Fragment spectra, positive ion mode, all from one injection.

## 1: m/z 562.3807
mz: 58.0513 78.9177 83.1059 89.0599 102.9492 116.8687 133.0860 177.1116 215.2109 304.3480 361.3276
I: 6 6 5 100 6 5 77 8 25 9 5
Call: Low-mass fragments fit 133.0860 C6H13O3+, 89.0599 C4H9O2+. Commonly read as 133.0860 (polyethylene glycol unit), 89.0599 (polyethylene glycol unit), though other structures fit. Formula: undetermined. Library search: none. Observed at 96 s.

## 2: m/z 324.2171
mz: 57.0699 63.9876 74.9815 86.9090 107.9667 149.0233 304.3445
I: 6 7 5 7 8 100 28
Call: Ion formula probably C18H30NO4+. Likely class: Benzene and substituted derivatives. Estimated probability 0.88. Observed at 16 s.

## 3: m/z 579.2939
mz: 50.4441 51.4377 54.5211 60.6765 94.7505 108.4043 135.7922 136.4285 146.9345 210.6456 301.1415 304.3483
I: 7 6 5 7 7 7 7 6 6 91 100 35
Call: The ion is C32H44NaO8+. Much of the strong signal is not assigned to this ion. Observed at 21 s.

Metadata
Source: Komagataella phaffii
Instrument: Q Exactive HF
Method: 2D HILIC-RP LC-MS/MS, positive mode, Q Exactive HF, data-dependent
Material: yeast cells lipid extract
Dataset: Komagataella phaffii lipids 2D RP HILIC
